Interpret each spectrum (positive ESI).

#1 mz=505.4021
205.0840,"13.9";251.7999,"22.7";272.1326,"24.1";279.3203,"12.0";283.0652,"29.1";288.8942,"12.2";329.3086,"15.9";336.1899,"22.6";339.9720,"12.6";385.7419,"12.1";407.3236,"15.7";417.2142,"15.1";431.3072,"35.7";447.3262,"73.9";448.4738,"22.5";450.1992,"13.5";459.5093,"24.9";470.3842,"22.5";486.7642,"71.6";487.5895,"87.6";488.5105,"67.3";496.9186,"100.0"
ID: Tentative composition C30H53N2O4+. A better scan would help confirm this. Some main peaks are unassigned, so the spectrum may be mixed. It comes off at 16.0 min.

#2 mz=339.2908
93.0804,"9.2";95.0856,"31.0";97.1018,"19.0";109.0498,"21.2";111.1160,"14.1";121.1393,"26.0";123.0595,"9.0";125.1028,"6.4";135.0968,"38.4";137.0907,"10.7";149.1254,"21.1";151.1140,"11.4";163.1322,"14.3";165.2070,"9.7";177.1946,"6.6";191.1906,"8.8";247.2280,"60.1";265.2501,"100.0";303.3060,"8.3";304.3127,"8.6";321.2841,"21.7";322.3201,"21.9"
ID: C21H39O3+; most likely C21H38O3 as [M+H]+. No structure assigned. It comes off at 16.0 min.

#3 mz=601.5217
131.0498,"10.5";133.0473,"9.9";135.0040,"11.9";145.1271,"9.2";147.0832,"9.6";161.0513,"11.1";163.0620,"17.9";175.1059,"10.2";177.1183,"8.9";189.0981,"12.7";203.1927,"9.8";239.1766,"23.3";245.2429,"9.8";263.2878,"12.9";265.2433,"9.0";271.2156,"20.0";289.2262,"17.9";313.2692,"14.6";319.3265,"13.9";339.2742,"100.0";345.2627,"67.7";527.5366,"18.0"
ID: Ion formula C39H69O4+; adduct and structure open. A better scan would help confirm this. Some main peaks are unassigned, so the spectrum may be mixed. It comes off at 16.0 min.

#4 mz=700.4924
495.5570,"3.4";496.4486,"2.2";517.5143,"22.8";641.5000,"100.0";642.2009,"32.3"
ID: Tentative composition C36H72NNaO8P+. A better scan would help confirm this. It comes off at 16.0 min.

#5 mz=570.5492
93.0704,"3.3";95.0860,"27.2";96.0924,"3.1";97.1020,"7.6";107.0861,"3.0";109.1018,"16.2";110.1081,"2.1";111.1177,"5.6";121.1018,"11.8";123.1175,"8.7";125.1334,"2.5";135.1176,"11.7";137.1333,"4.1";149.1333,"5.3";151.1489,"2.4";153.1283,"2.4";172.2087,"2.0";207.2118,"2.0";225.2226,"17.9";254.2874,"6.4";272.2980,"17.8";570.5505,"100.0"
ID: By mass alone: 153.1283 C10H17O+, 151.1489 C11H19+, 149.1333 C11H17+, 137.1333 C10H17+, 135.1176 C10H15+, 125.1334 C9H17+, 123.1175 C9H15+, 121.1018 C9H13+, 111.1177 C8H15+, 109.1018 C8H13+, 107.0861 C8H11+, 97.1020 C7H13+, 95.0860 C7H11+, 93.0704 C7H9+. It comes off at 16.1 min.

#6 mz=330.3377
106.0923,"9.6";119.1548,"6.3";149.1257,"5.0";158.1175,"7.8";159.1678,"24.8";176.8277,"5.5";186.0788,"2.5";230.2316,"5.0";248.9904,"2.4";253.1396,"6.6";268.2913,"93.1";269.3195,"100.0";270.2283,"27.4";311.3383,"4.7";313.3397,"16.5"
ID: Tentative composition C20H44NO2+. Some main peaks are unassigned, so the spectrum may be mixed. It comes off at 16.2 min.

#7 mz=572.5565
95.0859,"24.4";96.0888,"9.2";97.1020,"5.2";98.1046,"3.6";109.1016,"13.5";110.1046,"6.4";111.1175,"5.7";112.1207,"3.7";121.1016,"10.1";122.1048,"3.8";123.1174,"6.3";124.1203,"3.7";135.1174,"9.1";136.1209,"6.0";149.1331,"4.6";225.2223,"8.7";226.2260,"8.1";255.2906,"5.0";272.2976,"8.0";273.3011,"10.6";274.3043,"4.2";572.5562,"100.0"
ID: By mass alone: 149.1331 C11H17+, 135.1174 C10H15+, 123.1174 C9H15+, 121.1016 C9H13+, 111.1175 C8H15+, 109.1016 C8H13+, 97.1020 C7H13+, 95.0859 C7H11+. It comes off at 16.3 min.

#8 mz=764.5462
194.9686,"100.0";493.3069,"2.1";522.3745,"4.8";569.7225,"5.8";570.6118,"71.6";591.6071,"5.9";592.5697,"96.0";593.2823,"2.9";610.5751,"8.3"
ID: Tentative composition C40H79NO10P+. A better scan would help confirm this. It comes off at 16.3 min.

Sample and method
Sample origin: Homo sapiens
Mass spectrometer: LTQ Orbitrap Velos
Run details: strain: HEK293T; time: 48 h; material: cells
Dataset: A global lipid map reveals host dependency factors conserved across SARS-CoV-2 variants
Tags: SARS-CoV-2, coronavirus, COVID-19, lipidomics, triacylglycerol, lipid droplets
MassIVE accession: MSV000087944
